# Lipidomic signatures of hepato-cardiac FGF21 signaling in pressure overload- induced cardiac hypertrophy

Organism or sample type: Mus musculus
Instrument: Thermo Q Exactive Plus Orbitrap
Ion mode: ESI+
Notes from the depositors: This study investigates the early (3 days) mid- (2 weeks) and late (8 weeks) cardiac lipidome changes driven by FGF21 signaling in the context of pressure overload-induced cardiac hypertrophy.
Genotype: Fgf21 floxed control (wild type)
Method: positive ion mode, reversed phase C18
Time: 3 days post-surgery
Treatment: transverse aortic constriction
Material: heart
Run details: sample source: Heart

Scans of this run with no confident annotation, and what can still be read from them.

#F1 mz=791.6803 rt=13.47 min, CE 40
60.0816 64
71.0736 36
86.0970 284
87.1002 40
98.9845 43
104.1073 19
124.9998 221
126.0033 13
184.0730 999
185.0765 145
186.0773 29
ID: A weak lead: SM 40:0;O2, C45H93N2O6P, [M+H]+. What was isolated is the M+2 isotope of that ion. Confidence 0.67. The spectrum may be mixed.

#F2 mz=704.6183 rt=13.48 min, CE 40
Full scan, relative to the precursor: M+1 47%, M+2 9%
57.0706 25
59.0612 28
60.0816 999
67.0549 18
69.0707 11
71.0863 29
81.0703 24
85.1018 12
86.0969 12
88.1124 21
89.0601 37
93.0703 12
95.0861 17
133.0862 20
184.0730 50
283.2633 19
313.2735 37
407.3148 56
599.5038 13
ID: Low-mass fragments fit 60.0816 C3H10N+. Ranked ion formulas (unconfirmed): C44H82NO5+ 0.86.

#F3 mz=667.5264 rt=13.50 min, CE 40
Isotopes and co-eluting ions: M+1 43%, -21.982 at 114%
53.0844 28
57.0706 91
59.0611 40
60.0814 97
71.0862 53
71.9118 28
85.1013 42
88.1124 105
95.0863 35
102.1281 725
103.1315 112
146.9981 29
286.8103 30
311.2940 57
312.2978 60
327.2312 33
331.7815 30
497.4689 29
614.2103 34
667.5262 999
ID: Best ion formula, uncertain: C41H72NaO5+. This ion alone may not settle the call.

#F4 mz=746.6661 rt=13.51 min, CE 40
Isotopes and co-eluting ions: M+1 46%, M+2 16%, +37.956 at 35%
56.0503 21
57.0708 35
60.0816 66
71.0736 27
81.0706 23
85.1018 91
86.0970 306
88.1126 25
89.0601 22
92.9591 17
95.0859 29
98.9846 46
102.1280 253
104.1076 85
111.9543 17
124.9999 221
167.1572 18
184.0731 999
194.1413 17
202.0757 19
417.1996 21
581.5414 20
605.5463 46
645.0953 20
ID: Low-mass fragments fit 104.1076 C5H14NO+, 102.1280 C6H16N+, 86.0970 C5H12N+, 85.1018 C6H13+, 60.0816 C3H10N+.

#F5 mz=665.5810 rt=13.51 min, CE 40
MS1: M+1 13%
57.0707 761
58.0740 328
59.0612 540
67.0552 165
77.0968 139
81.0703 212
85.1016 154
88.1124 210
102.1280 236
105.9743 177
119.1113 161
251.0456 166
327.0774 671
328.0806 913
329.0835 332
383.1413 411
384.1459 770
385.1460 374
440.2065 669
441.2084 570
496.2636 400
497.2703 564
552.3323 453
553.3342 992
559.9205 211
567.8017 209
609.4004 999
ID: Low-mass fragments fit 102.1280 C6H16N+, 88.1124 C5H14N+, 85.1016 C6H13+, 81.0703 C6H9+, 67.0552 C5H7+, 59.0612 C2H7N2+, 57.0707 C4H9+.

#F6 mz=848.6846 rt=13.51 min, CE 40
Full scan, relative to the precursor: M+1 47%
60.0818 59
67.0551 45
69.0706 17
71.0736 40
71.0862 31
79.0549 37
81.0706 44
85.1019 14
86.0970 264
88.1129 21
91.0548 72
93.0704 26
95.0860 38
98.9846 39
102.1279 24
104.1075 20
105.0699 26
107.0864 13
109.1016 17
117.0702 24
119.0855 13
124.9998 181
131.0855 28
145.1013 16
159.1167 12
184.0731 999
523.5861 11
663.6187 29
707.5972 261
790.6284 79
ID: Low-mass fragments fit 91.0548 C7H7+, 86.0970 C5H12N+, 60.0818 C3H10N+.

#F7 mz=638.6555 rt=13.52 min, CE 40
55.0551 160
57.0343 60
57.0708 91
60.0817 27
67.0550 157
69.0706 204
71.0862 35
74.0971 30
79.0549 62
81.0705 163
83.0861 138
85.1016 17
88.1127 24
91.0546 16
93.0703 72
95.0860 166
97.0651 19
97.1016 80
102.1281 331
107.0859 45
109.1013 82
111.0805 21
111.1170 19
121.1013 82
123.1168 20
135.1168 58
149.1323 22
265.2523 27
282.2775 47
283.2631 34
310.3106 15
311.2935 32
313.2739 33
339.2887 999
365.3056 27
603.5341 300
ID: Low-mass fragments fit 135.1168 C10H15+, 121.1013 C9H13+, 109.1013 C8H13+, 102.1281 C6H16N+, 97.1016 C7H13+, 95.0860 C7H11+, 93.0703 C7H9+, 83.0861 C6H11+, 81.0705 C6H9+, 79.0549 C6H7+, 69.0706 C5H9+, 67.0550 C5H7+, 57.0708 C4H9+, 57.0343 C3H5O+, 55.0551 C4H7+. The spectrum may be mixed.

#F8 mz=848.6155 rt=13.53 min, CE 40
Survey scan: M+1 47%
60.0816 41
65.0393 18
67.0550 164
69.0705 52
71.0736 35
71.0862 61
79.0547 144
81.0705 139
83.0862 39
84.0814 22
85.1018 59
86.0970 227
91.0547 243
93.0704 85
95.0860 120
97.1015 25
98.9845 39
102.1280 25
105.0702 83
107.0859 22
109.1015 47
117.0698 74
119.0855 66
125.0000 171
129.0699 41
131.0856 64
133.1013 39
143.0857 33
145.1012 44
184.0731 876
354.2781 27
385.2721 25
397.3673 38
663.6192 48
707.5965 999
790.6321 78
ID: The ion is C49H87NO8P+. Confidence 0.97.
Peak formulas, by exact mass: 184.0731 = C5H15NO4P+; 145.1012 = C11H13+; 131.0856 = C10H11+; 129.0699 = C10H9+; 125.0000 = C2H6O4P+; 119.0855 = C9H11+; 117.0698 = C9H9+; 109.1015 = C8H13+; 105.0702 = C8H9+; 95.0860 = C7H11+; 93.0704 = C7H9+; 91.0547 = C7H7+; 86.0970 = C5H12N+; 85.1018 = C6H13+; 81.0705 = C6H9+; 79.0547 = C6H7+; 71.0862 = C5H11+; 69.0705 = C5H9+; 67.0550 = C5H7+; 60.0816 = C3H10N+
